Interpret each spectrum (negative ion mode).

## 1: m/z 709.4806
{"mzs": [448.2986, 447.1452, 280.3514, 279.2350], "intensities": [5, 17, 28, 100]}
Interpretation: Tentative composition C40H70O8P-. A better scan would help confirm this. tR 80.1 min. CE 35.

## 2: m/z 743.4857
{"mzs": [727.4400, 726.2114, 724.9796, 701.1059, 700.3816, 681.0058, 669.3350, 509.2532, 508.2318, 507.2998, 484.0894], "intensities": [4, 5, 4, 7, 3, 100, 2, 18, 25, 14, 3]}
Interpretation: Tentative composition C40H72O10P-. Some main peaks are unassigned, so the spectrum may be mixed. tR 79.6 min. CE 35.

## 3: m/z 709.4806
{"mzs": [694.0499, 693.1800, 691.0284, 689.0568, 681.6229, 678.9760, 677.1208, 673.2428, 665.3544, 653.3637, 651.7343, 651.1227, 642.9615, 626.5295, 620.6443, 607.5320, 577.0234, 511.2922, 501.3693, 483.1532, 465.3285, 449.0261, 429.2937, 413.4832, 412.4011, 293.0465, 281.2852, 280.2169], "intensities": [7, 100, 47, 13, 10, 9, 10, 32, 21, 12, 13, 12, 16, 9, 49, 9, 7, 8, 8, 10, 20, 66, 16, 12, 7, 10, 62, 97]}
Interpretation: Tentative composition C40H70O8P-. A better scan would help confirm this. Some main peaks are unassigned, so the spectrum may be mixed. tR 79.1 min. CE 35.

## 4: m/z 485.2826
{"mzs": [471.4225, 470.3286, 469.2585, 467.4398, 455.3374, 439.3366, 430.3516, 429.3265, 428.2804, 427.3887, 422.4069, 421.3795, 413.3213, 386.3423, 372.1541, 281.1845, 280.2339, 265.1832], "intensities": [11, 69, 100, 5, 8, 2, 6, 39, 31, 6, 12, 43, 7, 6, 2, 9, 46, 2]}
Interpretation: Tentative composition C29H42O4P-. Some main peaks are unassigned, so the spectrum may be mixed. tR 79.2 min. CE 35.

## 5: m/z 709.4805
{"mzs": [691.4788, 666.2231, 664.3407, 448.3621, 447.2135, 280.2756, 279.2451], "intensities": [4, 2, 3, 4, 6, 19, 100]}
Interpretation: Tentatively CCCCCC=CCC=CCCCCCCCC(=O)OCC(COP(=O)(O)OC)OC(=O)CCCCCCCC=CCC=CCCCCC or a related isomer (C40H71O8P, [M-H]-). A better scan would help confirm this. tR 79.7 min. CE 35.
Candidates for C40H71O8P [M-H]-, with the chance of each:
CCCCC=CCC=CCCCCCCCC(=O)OCC(COP(=O)(O)OCC)OC(=O)CCCCCCCC=CCC=CCCCCC: 0.09
CCCCCC=CCC=CCCCCCCCC(=O)OCC(COP(=O)(O)OC)OC(=O)CCCCCCCC=CCC=CCCCCC: 0.05
CCCC=CCC=CCCCCCCCC(=O)OCC(COP(=O)(O)OCCC)OC(=O)CCCCCCCC=CCC=CCCCCC: 0.03
not listed: 0.83
Peaks:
447.2135 C21H36O8P-

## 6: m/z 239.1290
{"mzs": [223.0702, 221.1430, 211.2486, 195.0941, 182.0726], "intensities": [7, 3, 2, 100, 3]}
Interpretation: Tentative composition C13H19O4-. Some main peaks are unassigned, so the spectrum may be mixed. tR 78.3 min. CE 35.

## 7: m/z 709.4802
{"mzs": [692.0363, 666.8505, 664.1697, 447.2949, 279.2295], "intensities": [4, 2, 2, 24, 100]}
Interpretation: Tentative composition C40H70O8P-. Some main peaks are unassigned, so the spectrum may be mixed. tR 79.8 min. CE 35.

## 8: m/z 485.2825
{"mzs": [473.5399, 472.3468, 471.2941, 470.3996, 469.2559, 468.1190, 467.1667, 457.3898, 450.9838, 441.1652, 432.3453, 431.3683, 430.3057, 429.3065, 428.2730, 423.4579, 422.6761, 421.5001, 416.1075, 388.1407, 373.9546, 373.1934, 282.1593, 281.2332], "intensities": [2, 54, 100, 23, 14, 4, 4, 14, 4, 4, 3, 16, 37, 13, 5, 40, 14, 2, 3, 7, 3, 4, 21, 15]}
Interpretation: Tentative composition C29H42O4P-. A better scan would help confirm this. Some main peaks are unassigned, so the spectrum may be mixed. tR 80.2 min. CE 35.

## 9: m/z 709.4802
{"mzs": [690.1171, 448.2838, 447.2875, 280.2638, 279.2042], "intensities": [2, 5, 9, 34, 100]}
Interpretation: Formula candidates: C42H65N2O7- (score 0.33, explains 76%). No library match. tR 80.6 min. CE 35.

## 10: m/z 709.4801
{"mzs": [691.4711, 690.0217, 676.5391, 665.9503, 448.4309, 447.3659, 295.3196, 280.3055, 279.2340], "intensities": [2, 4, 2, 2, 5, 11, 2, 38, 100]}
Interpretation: Tentatively CCCCCC=CCC=CCCCCCCCC(=O)OCC(COP(=O)(O)OC)OC(=O)CCCCCCCC=CCC=CCCCCC or a related isomer (C40H71O8P, [M-H]-). A better scan would help confirm this. tR 78.7 min. CE 35.
Peaks:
279.2340 C18H31O2-

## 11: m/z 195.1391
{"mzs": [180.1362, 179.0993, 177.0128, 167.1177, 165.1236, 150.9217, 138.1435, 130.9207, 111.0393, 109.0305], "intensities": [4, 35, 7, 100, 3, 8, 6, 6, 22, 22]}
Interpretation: Tentative composition C12H19O2-. A better scan would help confirm this. Some main peaks are unassigned, so the spectrum may be mixed. tR 78.2 min. CE 35.

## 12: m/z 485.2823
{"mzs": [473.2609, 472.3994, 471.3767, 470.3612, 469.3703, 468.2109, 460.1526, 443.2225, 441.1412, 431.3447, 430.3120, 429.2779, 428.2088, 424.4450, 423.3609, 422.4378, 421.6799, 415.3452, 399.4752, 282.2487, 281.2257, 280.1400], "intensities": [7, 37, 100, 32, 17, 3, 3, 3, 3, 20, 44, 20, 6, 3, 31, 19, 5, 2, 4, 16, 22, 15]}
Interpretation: Tentative composition C29H42O4P-. Some main peaks are unassigned, so the spectrum may be mixed. tR 80.6 min. CE 35.

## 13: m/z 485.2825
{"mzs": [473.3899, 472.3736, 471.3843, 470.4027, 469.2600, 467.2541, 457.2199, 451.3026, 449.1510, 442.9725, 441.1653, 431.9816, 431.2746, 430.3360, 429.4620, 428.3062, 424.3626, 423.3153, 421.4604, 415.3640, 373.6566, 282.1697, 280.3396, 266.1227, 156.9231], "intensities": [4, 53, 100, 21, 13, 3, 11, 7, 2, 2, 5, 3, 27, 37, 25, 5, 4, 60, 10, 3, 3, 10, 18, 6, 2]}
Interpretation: Tentative composition C29H42O4P-. A better scan would help confirm this. Some main peaks are unassigned, so the spectrum may be mixed. tR 80.1 min. CE 35.

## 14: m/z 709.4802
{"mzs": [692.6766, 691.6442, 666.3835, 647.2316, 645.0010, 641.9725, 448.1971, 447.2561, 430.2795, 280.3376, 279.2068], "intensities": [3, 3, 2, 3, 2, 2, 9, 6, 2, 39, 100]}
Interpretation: Tentative composition C40H70O8P-. A better scan would help confirm this. tR 78.7 min. CE 35.

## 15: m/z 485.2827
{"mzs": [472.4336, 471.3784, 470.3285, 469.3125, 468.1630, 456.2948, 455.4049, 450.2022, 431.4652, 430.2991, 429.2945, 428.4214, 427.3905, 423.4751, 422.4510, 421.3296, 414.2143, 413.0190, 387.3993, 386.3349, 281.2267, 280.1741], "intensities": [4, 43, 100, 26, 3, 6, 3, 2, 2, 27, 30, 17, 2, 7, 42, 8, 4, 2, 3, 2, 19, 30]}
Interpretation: Tentative composition C29H42O4P-. Some main peaks are unassigned, so the spectrum may be mixed. tR 79.8 min. CE 35.

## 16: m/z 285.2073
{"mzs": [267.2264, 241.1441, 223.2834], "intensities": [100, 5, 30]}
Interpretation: Tentative composition C16H29O4-. Some main peaks are unassigned, so the spectrum may be mixed. tR 78.5 min. CE 35.

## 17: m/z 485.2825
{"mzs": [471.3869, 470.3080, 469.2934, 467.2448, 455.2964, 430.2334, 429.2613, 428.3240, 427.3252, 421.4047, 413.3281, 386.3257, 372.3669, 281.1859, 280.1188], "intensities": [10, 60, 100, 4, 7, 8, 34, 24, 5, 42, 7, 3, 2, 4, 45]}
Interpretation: Tentative composition C29H42O4P-. A better scan would help confirm this. Some main peaks are unassigned, so the spectrum may be mixed. tR 80.1 min. CE 35.

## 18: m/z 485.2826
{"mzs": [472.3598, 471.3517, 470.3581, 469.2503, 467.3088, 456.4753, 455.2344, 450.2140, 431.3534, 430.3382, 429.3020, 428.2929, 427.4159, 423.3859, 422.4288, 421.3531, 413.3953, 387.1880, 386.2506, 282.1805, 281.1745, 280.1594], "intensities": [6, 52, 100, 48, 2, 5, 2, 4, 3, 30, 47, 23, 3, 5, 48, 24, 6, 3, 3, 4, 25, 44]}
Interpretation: Tentative composition C29H42O4P-. A better scan would help confirm this. Some main peaks are unassigned, so the spectrum may be mixed. tR 79.8 min. CE 35.

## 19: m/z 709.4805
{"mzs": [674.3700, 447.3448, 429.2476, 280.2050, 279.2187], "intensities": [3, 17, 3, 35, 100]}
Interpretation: Formula candidates: C42H65N2O7- (score 0.12, explains 74%). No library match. tR 81.1 min. CE 35.

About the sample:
Mass spectrometer: LTQ-FT (Thermo Fisher Scientific)
Sample metadata: blank injection
Title: LC-MS analysis of parsley
